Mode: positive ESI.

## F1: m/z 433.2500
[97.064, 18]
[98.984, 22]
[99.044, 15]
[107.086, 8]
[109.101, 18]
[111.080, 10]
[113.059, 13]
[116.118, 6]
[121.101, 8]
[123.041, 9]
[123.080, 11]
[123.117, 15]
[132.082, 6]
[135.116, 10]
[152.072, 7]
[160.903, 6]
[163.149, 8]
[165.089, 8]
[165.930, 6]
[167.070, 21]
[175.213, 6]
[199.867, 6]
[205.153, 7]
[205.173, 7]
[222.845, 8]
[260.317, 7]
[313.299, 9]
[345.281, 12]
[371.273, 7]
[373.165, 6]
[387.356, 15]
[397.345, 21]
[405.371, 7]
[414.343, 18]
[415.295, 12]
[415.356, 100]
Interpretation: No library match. No formula scored well. Small ions: 135.116 C10H15+, 123.117 C9H15+, 111.080 C7H11O+, 109.101 C8H13+, 99.044 C5H7O2+. Observed at 564 s.

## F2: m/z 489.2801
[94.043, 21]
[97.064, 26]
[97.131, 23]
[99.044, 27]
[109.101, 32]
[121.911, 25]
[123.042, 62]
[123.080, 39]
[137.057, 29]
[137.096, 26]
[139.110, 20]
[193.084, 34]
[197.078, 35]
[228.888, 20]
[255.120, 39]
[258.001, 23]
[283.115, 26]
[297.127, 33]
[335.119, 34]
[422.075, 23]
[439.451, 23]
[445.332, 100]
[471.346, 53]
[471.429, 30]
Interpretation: Tentative composition C26H42NaO7+. A better scan would help confirm this. Observed at 567 s.

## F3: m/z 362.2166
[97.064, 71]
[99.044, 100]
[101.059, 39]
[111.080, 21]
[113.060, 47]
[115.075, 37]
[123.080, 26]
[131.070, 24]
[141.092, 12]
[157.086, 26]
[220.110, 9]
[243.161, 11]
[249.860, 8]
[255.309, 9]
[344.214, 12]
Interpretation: Main product ions: 99.044 C5H7O2+, 97.064 C6H9O+. Likely formula C17H28O7 ([M+NH4]+, ion C17H32NO7+). Observed at 571 s.

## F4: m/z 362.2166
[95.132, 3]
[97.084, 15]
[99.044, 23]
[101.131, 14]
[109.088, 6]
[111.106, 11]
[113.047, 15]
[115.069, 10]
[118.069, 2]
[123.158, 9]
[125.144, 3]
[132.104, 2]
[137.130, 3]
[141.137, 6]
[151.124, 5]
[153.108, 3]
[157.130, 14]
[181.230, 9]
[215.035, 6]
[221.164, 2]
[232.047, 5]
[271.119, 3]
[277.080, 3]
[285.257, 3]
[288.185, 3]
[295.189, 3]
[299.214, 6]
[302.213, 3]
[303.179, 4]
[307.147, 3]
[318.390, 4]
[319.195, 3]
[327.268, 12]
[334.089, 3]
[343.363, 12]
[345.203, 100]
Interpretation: Composition C17H32NO7+; not identified further. A better scan would help confirm this. Observed at 571 s.

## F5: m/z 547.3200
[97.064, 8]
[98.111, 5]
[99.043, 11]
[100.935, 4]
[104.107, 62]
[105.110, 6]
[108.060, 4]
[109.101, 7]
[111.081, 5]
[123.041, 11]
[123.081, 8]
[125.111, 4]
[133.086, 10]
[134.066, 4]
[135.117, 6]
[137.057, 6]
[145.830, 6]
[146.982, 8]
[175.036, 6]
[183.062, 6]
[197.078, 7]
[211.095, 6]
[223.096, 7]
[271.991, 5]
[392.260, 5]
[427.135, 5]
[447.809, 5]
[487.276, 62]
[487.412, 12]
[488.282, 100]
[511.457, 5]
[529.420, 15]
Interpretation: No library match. No formula scored well. Small ions: 133.086 C6H13O3+, 123.081 C8H11O+, 109.101 C8H13+, 104.107 C5H14NO+, 97.064 C6H9O+. Observed at 571 s.

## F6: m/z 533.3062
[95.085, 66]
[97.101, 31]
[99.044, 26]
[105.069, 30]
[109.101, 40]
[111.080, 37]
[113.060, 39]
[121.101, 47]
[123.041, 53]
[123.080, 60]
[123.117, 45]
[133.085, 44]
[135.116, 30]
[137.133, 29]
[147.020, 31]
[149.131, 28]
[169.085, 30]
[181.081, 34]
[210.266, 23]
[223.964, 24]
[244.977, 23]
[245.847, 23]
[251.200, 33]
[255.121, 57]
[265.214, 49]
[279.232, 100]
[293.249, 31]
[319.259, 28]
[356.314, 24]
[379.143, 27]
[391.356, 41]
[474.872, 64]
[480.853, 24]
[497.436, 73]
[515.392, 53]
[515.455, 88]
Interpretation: Tentative composition C30H45O8+. A better scan would help confirm this. Observed at 572 s.

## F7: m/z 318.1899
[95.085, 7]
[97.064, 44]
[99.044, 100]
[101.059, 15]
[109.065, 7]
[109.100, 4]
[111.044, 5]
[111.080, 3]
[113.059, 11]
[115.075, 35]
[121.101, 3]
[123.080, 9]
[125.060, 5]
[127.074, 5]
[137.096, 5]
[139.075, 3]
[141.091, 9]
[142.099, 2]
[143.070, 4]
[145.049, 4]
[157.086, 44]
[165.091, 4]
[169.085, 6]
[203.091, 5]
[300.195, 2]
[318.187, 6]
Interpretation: Fragments: 99.044 C5H7O2+, 97.064 C6H9O+. Likely formula C15H24O6 ([M+NH4]+, ion C15H28NO6+). Observed at 575 s.
Candidates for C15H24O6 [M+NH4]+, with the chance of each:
  CC=COC1C(C2COC(C)(C)O2)OC2OC(C)(C)OC21 (0.11)
  none of these (0.89)

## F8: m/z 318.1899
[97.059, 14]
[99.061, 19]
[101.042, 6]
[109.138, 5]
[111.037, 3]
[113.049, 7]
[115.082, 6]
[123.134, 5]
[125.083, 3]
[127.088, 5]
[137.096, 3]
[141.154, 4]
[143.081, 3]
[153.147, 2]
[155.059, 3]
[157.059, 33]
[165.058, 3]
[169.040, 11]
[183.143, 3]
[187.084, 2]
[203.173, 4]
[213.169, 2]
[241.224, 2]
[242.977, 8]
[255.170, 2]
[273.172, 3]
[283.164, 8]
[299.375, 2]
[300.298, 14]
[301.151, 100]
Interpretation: Composition C15H28NO6+; not identified further. A better scan would help confirm this. Observed at 576 s.

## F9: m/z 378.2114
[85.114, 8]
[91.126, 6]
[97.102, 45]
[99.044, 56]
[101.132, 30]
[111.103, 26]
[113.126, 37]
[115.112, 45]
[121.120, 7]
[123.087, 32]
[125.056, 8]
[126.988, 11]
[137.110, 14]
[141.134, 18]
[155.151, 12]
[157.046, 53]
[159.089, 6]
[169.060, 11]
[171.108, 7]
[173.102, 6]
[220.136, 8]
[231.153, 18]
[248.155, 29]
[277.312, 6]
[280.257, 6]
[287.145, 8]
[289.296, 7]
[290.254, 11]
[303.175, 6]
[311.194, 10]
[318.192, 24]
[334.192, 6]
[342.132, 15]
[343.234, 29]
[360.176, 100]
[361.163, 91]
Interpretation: Tentative composition C17H32NO8+. A better scan would help confirm this. Observed at 580 s.

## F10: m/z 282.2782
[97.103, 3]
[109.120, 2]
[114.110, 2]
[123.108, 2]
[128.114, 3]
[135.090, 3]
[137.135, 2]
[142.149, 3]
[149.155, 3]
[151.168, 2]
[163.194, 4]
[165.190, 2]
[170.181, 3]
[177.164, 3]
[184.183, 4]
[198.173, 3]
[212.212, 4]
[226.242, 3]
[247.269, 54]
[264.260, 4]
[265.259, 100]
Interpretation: Tentative composition C18H36NO+. Some main peaks are unassigned, so the spectrum may be mixed. Observed at 580 s.

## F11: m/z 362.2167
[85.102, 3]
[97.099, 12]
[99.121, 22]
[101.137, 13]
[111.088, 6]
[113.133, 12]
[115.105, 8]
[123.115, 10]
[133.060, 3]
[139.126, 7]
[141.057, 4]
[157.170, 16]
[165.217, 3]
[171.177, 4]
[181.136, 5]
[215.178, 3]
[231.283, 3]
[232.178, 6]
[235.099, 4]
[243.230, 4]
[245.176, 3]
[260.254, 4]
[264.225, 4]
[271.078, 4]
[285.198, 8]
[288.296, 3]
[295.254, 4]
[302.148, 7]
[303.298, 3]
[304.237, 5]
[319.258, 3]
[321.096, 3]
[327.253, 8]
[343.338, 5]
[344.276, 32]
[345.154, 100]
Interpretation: Composition C17H32NO7+; not identified further. A better scan would help confirm this. Observed at 582 s.

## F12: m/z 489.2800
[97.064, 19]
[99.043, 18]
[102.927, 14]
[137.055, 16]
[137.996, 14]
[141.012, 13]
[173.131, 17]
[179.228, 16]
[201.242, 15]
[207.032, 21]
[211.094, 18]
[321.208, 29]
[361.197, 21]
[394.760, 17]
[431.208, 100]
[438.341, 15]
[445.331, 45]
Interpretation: Tentative composition C26H42NaO7+. A better scan would help confirm this. Observed at 587 s.

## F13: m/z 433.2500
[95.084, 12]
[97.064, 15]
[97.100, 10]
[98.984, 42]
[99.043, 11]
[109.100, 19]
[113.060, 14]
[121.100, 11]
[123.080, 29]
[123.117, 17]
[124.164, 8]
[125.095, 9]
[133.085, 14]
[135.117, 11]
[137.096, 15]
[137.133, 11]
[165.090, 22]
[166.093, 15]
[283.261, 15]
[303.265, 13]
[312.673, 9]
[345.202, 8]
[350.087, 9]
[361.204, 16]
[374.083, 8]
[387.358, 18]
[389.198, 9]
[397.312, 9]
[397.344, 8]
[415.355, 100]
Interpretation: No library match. No formula scored well. Small ions: 137.096 C9H13O+, 123.117 C9H15+, 123.080 C8H11O+, 109.100 C8H13+, 97.064 C6H9O+. Observed at 588 s.

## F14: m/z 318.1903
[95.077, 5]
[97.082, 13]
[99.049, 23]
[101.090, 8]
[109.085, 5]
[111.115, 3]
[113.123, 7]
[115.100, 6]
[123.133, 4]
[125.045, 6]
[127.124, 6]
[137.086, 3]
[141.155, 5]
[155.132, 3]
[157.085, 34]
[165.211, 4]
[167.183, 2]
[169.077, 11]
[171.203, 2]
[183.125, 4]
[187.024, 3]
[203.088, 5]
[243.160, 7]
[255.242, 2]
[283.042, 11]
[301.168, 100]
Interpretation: Composition C15H28NO6+; not identified further. A better scan would help confirm this. Observed at 590 s.

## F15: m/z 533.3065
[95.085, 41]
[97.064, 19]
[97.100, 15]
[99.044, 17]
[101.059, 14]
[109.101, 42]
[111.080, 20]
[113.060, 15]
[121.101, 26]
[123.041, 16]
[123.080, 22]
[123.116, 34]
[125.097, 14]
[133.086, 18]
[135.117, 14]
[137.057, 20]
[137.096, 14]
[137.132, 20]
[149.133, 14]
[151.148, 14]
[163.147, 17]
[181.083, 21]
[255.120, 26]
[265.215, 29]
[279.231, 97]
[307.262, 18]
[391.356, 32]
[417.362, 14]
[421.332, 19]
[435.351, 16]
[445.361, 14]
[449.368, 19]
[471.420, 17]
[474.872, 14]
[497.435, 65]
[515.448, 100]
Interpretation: Tentative composition C30H45O8+. A better scan would help confirm this. Observed at 590 s.

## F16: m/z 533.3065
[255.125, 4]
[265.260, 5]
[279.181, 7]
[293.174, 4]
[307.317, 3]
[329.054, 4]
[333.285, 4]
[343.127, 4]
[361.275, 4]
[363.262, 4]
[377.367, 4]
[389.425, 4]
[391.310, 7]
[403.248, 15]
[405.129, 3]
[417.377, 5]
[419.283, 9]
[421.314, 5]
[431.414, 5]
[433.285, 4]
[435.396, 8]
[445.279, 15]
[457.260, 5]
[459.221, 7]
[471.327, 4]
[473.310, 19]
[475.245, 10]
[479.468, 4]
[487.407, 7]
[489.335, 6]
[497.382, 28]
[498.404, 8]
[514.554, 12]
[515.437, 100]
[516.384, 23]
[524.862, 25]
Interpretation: Tentative composition C30H45O8+. A better scan would help confirm this. Observed at 591 s.

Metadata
Species: Homo sapiens
MS platform: LTQ Velos ETD
Study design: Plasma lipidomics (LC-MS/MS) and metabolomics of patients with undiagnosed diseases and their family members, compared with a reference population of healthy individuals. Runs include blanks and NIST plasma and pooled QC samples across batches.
Method: LC-MS/MS lipidomics, positive mode
Material: blood plasma
Study: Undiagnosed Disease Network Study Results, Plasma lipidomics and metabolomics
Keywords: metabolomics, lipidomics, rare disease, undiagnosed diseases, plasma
